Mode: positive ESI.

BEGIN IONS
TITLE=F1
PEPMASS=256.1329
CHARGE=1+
121.0650 100 C8H9O+ loss of C8H9NO
138.0913 20 C8H12NO+ loss of C8H6O
256.1330 15 C16H18NO2+ (precursor)
167.0854 12 C13H11+ loss of C3H7NO2
91.0547 10 C7H7+ loss of C9H11NO2
239.1276 8
221.1171 5
93.0704 3
END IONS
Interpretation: Tentatively N-[2-(4-hydroxyphenyl)ethyl]-2-phenylacetamide, O=C(Cc1ccccc1)NCCc1ccc(O)cc1 (C16H17NO2, [M+H]+). Confidence 0.65. Retention 6.3 min.
Possible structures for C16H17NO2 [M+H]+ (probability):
N-[2-(4-hydroxyphenyl)ethyl]-2-phenylacetamide, O=C(Cc1ccccc1)NCCc1ccc(O)cc1: 0.65
none of these: 0.35

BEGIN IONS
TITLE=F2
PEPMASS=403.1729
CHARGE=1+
403.1725 100 C20H28NaO7+ (precursor)
359.1827 65 C19H28NaO5+ loss of CO2
331.2091 35
93.0704 7 C7H9+
109.0650 7 C7H9O+
81.0704 6 C6H9+
385.1634 6 C20H26NaO6+ loss of H2O
107.0860 6 C8H11+
95.0496 6 C6H7O+
121.0650 6 C8H9O+
135.0805 5 C9H11O+
163.1115 5 C11H15O+
91.0548 5 C7H7+
105.0702 5 C8H9+
79.0548 5 C6H7+
119.0857 5 C9H11+
145.1013 5 C11H13+
131.0854 5 C10H11+
149.0959 5 C10H13O+
95.0858 4 C7H11+
133.1012 4 C10H13+
97.0652 4 C6H9O+
END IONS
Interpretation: C20H28NaO7+; most likely C20H28O7 as [M+Na]+. No structure assigned. Confidence 0.78. Retention 6.3 min.

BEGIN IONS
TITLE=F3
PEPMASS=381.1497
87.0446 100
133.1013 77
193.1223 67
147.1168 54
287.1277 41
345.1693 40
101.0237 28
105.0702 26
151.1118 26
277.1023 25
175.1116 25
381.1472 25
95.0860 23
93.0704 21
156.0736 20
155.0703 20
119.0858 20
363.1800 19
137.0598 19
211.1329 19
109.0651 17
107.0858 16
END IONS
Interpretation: By mass alone: 155.0703 C8H11O3+, 151.1118 C10H15O+, 147.1168 C11H15+, 133.1013 C10H13+, 119.0858 C9H11+, 109.0651 C7H9O+, 107.0858 C8H11+, 105.0702 C8H9+, 101.0237 C4H5O3+, 95.0860 C7H11+, 93.0704 C7H9+, 87.0446 C4H7O2+. Retention 6.4 min.

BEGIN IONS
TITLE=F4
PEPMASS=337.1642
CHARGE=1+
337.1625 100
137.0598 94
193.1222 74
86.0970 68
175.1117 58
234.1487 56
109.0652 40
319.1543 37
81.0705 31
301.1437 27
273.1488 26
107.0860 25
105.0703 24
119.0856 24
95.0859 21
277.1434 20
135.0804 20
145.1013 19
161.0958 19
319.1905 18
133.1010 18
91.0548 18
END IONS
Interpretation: Neutral losses: H2O to 319.1543, 2 H2O to 301.1437, CH2O2 + H2O to 273.1488, C6H10O5 to 175.1117. By mass alone: 145.1013 C11H13+, 135.0804 C9H11O+, 133.1010 C10H13+, 119.0856 C9H11+, 109.0652 C7H9O+, 107.0860 C8H11+, 105.0703 C8H9+, 95.0859 C7H11+, 91.0548 C7H7+, 86.0970 C5H12N+, 81.0705 C6H9+. Retention 6.4 min.

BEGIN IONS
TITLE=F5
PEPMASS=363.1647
87.0446 100 C4H7O2+
287.1277 92
345.1690 84
155.0703 46 C8H11O3+
259.1342 38
245.1170 36 C15H17O3+ loss of CH10O6
327.1589 35
183.1169 35 C14H15+ loss of C2H12O9
157.1013 34 C12H13+
281.1530 31
181.1223 27 C11H17O2+ loss of C5H10O7
299.1641 25
109.0287 25 C6H5O2+
173.0810 25 C8H13O4+ loss of C8H14O5
197.1325 24 C15H17+ loss of CH10O9
93.0704 23 C7H9+
285.1481 22
173.0963 22 C12H13O+ loss of C4H14O8
303.1590 22
163.1117 21 C11H15O+
133.1015 20 C10H13+
105.0552 20 C4H9O3+
END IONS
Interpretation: Tentatively CC(O)CC(=O)OC(C)CC(=O)OC(C)CC(=O)OC(C)CC(=O)O or a related isomer (C16H26O9, [M+H]+). Confidence 0.50. Retention 6.4 min.
Possible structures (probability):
CC(O)CC(=O)OC(C)CC(=O)OC(C)CC(=O)OC(C)CC(=O)O as [M+H]+: 0.26
CC(O)CC(=O)OCC(OC(=O)CC(C)O)C(CO)OC(=O)CC(C)O as [M+H-H2O]+: 0.06
CC(O)CC(=O)OCC(O)C(COC(=O)CC(C)O)OC(=O)CC(C)O as [M+H-H2O]+: 0.03
none of these: 0.65

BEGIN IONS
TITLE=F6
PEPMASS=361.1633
361.1630 100 C20H25O6+ (precursor)
343.1549 14 C20H23O5+ loss of H2O
81.0705 10 C6H9+
93.0704 10 C7H9+
107.0859 9 C8H11+
105.0703 8 C8H9+
133.1015 8 C10H13+
79.0548 8 C6H7+
91.0547 8 C7H7+
131.0856 7 C10H11+
95.0861 7 C7H11+
119.0857 7 C9H11+
297.1494 7 C19H21O3+ loss of CH2O2 + H2O
145.1014 7 C11H13+
83.0498 6 C5H7O+
157.1009 6 C12H13+
109.0651 6 C7H9O+
121.0650 6 C8H9O+
143.0857 6 C11H11+
159.0804 6 C11H11O+
87.0447 6 C4H7O2+
147.0807 6 C10H11O+
END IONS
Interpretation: C20H25O6+; most likely C20H24O6 as [M+H]+. No structure assigned. Confidence 0.76. Retention 6.4 min.
Possible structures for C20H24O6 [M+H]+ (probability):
Triptolide, CC(C)C12OC1C1OC13C1(C)CCC4=C(COC4=O)C1CC1OC13C2O: 0.12
none of these: 0.88

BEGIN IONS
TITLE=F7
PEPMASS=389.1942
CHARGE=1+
389.1947 100 C22H29O6+ (precursor)
95.0497 15 C6H7O+
93.0703 14 C7H9+
81.0705 12 C6H9+
105.0703 12 C8H9+
194.0813 12
119.0857 11 C9H11+
107.0858 11 C8H11+
121.0649 11 C8H9O+
371.1877 11
149.0958 11 C10H13O+
91.0547 11 C7H7+
345.1639 10
208.0966 10
79.0548 10 C6H7+
161.0959 9 C11H13O+
133.1010 9 C10H13+
109.0652 9 C7H9O+
95.0859 9 C7H11+
117.0700 9 C9H9+
166.0862 9
123.0806 8 C8H11O+
END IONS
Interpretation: C22H29O6+; most likely C22H28O6 as [M+H]+. No structure assigned. Confidence 0.79. Retention 6.4 min.

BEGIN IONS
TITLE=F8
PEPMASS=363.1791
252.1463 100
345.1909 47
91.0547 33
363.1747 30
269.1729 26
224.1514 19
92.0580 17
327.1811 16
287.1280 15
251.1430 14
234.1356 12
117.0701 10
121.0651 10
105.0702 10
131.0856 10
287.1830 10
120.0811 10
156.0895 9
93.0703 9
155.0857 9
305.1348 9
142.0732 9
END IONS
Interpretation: Tentative composition C20H27O6+. Much of the strong signal is not assigned to this ion. Retention 6.5 min.

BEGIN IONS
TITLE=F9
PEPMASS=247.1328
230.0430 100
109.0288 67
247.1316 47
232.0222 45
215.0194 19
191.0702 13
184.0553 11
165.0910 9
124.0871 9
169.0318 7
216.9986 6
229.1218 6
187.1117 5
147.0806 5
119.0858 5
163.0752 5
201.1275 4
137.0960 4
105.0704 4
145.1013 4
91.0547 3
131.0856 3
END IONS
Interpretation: Composition C15H19O3+; not identified further. Retention 6.5 min.

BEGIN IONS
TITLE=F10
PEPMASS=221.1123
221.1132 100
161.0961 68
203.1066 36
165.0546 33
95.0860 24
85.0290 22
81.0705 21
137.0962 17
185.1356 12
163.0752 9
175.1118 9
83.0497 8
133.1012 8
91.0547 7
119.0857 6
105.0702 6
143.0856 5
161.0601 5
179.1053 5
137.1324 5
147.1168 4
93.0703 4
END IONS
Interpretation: Neutral losses: HCl to 185.1356. By mass alone: 147.1168 C11H15+, 143.0856 C11H11+, 133.1012 C10H13+, 119.0857 C9H11+, 105.0702 C8H9+, 95.0860 C7H11+, 93.0703 C7H9+, 91.0547 C7H7+, 85.0290 C4H5O2+, 83.0497 C5H7O+, 81.0705 C6H9+. Retention 6.5 min.

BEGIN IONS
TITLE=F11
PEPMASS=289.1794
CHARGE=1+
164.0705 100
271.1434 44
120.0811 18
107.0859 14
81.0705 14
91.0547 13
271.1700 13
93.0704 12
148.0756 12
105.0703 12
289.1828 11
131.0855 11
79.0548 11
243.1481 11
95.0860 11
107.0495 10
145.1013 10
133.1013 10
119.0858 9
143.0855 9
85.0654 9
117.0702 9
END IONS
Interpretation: Neutral losses: H2O to 271.1700. By mass alone: 145.1013 C11H13+, 143.0855 C11H11+, 133.1013 C10H13+, 131.0855 C10H11+, 119.0858 C9H11+, 117.0702 C9H9+, 107.0859 C8H11+, 107.0495 C7H7O+, 105.0703 C8H9+, 95.0860 C7H11+, 93.0704 C7H9+, 91.0547 C7H7+, 85.0654 C5H9O+, 81.0705 C6H9+, 79.0548 C6H7+. Retention 6.5 min.

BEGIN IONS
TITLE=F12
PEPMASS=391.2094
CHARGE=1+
391.2115 100 C20H32NaO6+ (precursor)
149.0234 69 C8H5O3+
121.0651 5 C8H9O+
167.0339 5 C8H7O4+
109.0650 5 C7H9O+
105.0703 5 C8H9+
373.2037 5
93.0704 5 C7H9+
81.0706 4 C6H9+
91.0547 4 C7H7+
79.0548 4 C6H7+
95.0496 4 C6H7O+
131.0858 4 C10H11+
107.0495 3 C7H7O+
145.1015 3 C11H13+
95.0860 3 C7H11+
119.0858 3 C9H11+
107.0859 3 C8H11+
147.0806 3 C10H11O+
117.0703 3 C9H9+
121.1013 3 C9H13+
355.1915 3
END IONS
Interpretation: Tentative composition C20H32NaO6+. This ion alone may not settle the call. Confidence 0.55. Retention 6.5 min.

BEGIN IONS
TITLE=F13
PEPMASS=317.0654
317.0660 100 C16H13O7+ (precursor)
302.0420 68 C15H10O7+•
299.1651 4
81.0704 3
93.0704 3
105.0702 3 C8H9+
109.0651 3
119.0857 3
299.1295 3
91.0548 3
95.0860 3
95.0496 2
161.0960 2
133.1012 2
107.0861 2
131.0859 2
109.1015 2
147.0803 2
END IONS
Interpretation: Composition C16H13O7+; not identified further. A better scan would help confirm this. Confidence 0.97. Retention 6.6 min.

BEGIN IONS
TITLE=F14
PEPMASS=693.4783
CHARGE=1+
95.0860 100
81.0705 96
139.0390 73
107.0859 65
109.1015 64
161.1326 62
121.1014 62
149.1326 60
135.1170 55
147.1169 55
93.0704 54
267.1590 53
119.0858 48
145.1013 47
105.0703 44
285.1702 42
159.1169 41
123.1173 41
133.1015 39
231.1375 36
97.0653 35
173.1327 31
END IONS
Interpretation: By mass alone: 173.1327 C13H17+, 161.1326 C12H17+, 159.1169 C12H15+, 149.1326 C11H17+, 147.1169 C11H15+, 145.1013 C11H13+, 139.0390 C7H7O3+, 135.1170 C10H15+, 133.1015 C10H13+, 123.1173 C9H15+, 121.1014 C9H13+, 119.0858 C9H11+, 109.1015 C8H13+, 107.0859 C8H11+, 105.0703 C8H9+, 97.0653 C6H9O+, 95.0860 C7H11+, 93.0704 C7H9+, 81.0705 C6H9+. Retention 6.6 min.

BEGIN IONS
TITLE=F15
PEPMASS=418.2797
400.2123 100
347.2216 84 C21H31O4+ loss of H9NO3
324.1958 77
365.2325 70 C21H33O5+ loss of 2 H2O + NH3
91.0548 50 C7H7+
131.0857 46 C10H11+
329.2110 45 C21H29O3+ loss of H11NO4
179.1066 37 C11H15O2+
206.1175 37 C12H16NO2+
137.0598 32 C8H9O2+
151.1117 28 C10H15O+
109.0651 27 C7H9O+
382.2017 27
311.2002 25
133.1013 24 C10H13+
107.0860 23 C8H11+
169.1012 23 C13H13+
149.0961 17 C10H13O+
81.0705 17 C6H9+
145.1013 16 C11H13+
129.0701 16 C10H9+
105.0703 16 C8H9+
END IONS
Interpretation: Composition C21H40NO7+; not identified further. This ion alone may not settle the call. Confidence 0.94. Retention 6.7 min.

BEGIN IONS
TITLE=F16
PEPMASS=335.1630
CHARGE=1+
210.1489 100 C12H20NO2+ loss of C2H7NO3S
135.1169 72 C10H15+
153.1274 38 C10H17O+ loss of C4H10N2O4S
95.0860 28 C7H11+
182.1540 27 C11H20NO+ loss of C3H7NO4S
97.0653 26 C6H9O+
107.0859 21 C8H11+
93.0704 18 C7H9+
83.0861 15 C6H11+
79.0548 9 C6H7+
81.0705 7 C6H9+
109.1016 7 C8H13+
125.1328 6 C9H17+
317.1740 4
119.0857 4 C9H11+
317.1389 4
109.0652 4
126.0221 4
105.0704 4
299.1636 3
121.1016 3
131.0856 3
END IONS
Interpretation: Tentatively CCCCCCCC=CC(=O)NCC(=O)NCCS(=O)(=O)O (C14H26N2O5S, [M+H]+). A better scan would help confirm this. Confidence 0.64. Retention 6.7 min.
Possible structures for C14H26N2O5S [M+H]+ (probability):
CCCCCCCC=CC(=O)NCC(=O)NCCS(=O)(=O)O: 0.64
none of these: 0.36

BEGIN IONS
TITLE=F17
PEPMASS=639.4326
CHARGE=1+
100.1125 100 C6H14N+
210.1124 98 C11H16NO3+
639.4329 22 C33H59N4O8+ (precursor)
146.1175 8 C7H16NO2+
267.1703 7 C14H23N2O3+
373.2693 6 C19H37N2O5+
285.1808 6 C14H25N2O4+
170.1176 5 C9H16NO2+
621.4220 4 C33H57N4O7+ loss of H2O
88.0762 4
494.3227 3
98.0605 3
END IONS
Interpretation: C33H59N4O8+; most likely C33H58N4O8 as [M+H]+. No structure assigned. Class: Peptidomimetics. Confidence 0.84. Retention 6.7 min.
Possible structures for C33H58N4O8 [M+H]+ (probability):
Sporidesmolide-I, CC(C)CC1N=C(O)C(C(C)C)N=C(O)C(C(C)C)OC(=O)C(CC(C)C)N(C)C(=O)C(C(C)C)N=C(O)C(C(C)C)OC1=O: 0.09
CC(C)CC1NC(=O)C(C(C)C)NC(=O)CC(C)COC(=O)C(CC(C)C)N(C)C(=O)C(C(C)C)NC(=O)C(C(C)C)OC1=O: 0.07
none of these: 0.84

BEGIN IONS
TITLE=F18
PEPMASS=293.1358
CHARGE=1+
293.1360 100 C14H22NaO5+ (precursor)
230.0429 12
231.0144 8
278.0098 7
215.0197 6
276.0307 4
81.0705 4 C6H9+
275.1646 4
275.1279 4
119.0858 3 C9H11+ loss of C5H11NaO5
215.1067 3 C14H15O2+ loss of H7NaO3
159.1167 3 C12H15+ loss of C2H7NaO5
105.0702 3 C8H9+ loss of C6H13NaO5
133.1013 3 C10H13+ loss of C4H9NaO5
95.0861 3 C7H11+ loss of C7H11NaO5
145.1012 3 C11H13+ loss of C3H9NaO5
109.0652 3 C7H9O+ loss of C7H13NaO4
247.1326 3
93.0704 3 C7H9+
173.0960 3 C12H13O+ loss of C2H9NaO4
147.0803 3 C10H11O+ loss of C4H11NaO4
107.0857 3 C8H11+ loss of C6H11NaO5
END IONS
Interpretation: Tentative composition C14H22NaO5+. A better scan would help confirm this. Confidence 0.77. Retention 6.8 min.

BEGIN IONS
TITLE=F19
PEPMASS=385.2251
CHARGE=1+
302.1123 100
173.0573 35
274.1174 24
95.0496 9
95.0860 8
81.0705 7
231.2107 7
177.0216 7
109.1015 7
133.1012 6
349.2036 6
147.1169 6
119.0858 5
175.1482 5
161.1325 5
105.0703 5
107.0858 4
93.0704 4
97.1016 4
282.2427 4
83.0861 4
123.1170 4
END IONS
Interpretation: By mass alone: 147.1169 C11H15+, 133.1012 C10H13+, 109.1015 C8H13+, 95.0860 C7H11+, 95.0496 C6H7O+, 81.0705 C6H9+. Retention 6.9 min.

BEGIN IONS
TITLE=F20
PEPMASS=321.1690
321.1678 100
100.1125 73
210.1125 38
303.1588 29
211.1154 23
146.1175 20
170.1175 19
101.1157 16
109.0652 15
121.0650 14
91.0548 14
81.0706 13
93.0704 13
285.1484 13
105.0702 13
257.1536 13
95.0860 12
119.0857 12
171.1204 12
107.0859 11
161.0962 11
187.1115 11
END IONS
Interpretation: Neutral losses: H2O to 303.1588, 2 H2O to 285.1484, CH2O2 + H2O to 257.1536. By mass alone: 170.1175 C9H16NO2+, 146.1175 C7H16NO2+, 121.0650 C8H9O+, 119.0857 C9H11+, 109.0652 C7H9O+, 107.0859 C8H11+, 105.0702 C8H9+, 100.1125 C6H14N+, 95.0860 C7H11+, 93.0704 C7H9+, 91.0548 C7H7+, 81.0706 C6H9+. Retention 6.9 min.

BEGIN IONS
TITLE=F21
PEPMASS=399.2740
121.1014 100 C9H13+
133.1013 94 C10H13+
97.0653 63 C6H9O+
313.1259 62
91.0548 62 C7H7+
295.1149 62
93.0704 61 C7H9+
227.0886 61
107.0858 61 C8H11+
95.0860 60 C7H11+
119.0858 56 C9H11+
81.0705 53 C6H9+
131.0855 52 C10H11+
364.1836 50
135.1169 49 C10H15+
213.0735 49
215.1794 49 C16H23+ loss of C6H16O6
105.0702 49 C8H9+
147.1170 46 C11H15+
145.1012 46 C11H13+
79.0548 44 C6H7+
173.1324 41 C13H17+
END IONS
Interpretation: C22H39O6+; most likely C22H38O6 as [M+H]+. No structure assigned. Confidence 0.76. Retention 6.9 min.

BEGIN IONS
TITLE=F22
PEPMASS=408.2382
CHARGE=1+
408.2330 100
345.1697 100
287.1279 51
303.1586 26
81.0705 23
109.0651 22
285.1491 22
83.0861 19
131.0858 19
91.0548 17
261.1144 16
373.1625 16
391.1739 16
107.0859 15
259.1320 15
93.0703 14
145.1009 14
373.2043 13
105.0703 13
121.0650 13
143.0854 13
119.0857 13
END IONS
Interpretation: Ranked ion formulas (unconfirmed): C22H34NO6+, score 0.60. Assuming C22H34NO6+: fragment formulas: 345.1697 C20H25O5+, 303.1586 C18H23O4+, 145.1009 C11H13+, 143.0854 C11H11+, 131.0858 C10H11+, 121.0650 C8H9O+, 119.0857 C9H11+, 109.0651 C7H9O+, 107.0859 C8H11+, 105.0703 C8H9+, 93.0703 C7H9+, 91.0548 C7H7+, 83.0861 C6H11+, 81.0705 C6H9+. Retention 6.9 min.

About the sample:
Source given for the study: environmental samples
Mass spectrometer: Q Exactive
Material: seawater dissolved organic matter
Extract: PPL solid-phase extraction
Dataset: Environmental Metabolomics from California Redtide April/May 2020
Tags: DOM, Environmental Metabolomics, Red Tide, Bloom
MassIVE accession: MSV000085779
